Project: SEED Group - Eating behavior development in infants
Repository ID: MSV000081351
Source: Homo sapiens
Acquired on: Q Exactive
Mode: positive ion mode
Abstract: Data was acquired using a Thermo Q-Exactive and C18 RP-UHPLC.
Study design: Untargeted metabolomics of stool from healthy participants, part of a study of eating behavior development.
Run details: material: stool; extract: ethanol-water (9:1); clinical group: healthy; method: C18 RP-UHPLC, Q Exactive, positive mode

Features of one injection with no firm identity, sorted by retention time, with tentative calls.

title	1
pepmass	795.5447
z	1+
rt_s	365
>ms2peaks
> 59.050 119 [C3H7O+];
> 71.086 188 [C5H11+];
> 73.029 125 [C3H5O2+];
> 79.055 157 [C6H7+];
> 81.034 147 [C5H5O+];
> 81.070 165 [C6H9+];
> 87.044 326 [C4H7O2+];
> 89.060 945 [C4H9O2+ (piece *COC(C)CO)];
> 91.054 118 [C7H7+];
> 95.085 172 [C7H11+];
> 133.086 494;
> 177.113 115 [C8H17O4+];
> 713.320 187;
> 795.545 1000 [C39H80NaO14+ precursor]
//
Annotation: Likely CC(O)COC(C)COC(C)COC(C)COC(C)COC(C)COC(C)COC(C)COC(C)COC(C)COC(C)COC(C)COC(C)CO (C39H80O14, [M+Na]+). Class: Organooxygen compounds. This ion alone may not settle the call.

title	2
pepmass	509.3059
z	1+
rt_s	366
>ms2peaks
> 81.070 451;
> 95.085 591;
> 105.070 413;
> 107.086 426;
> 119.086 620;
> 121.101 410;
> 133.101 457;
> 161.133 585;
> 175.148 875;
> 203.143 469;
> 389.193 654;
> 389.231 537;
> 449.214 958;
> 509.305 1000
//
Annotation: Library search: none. Formula: undetermined. Low-mass fragments fit 161.133 C12H17+, 121.101 C9H13+, 119.086 C9H11+, 107.086 C8H11+, 105.070 C8H9+, 95.085 C7H11+, 81.070 C6H9+.

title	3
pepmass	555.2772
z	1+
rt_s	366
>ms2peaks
> 69.034 840 [C4H5O+];
> 89.060 241 [C4H9O2+];
> 91.054 146 [C7H7+];
> 93.070 312 [C7H9+];
> 95.086 187 [C7H11+];
> 105.070 130 [C8H9+];
> 117.070 330 [C9H9+];
> 131.086 223 [C10H11+];
> 133.101 395;
> 159.117 476 [C12H15+];
> 177.127 533 [C12H17O+];
> 435.236 228 [C22H36NaO7+];
> 495.256 550 [C24H40NaO9+ (loss of C2H4O2)];
> 555.277 1000 [C26H44NaO11+ precursor]
//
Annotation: Tentative composition C26H44NaO11+. This ion alone may not settle the call.
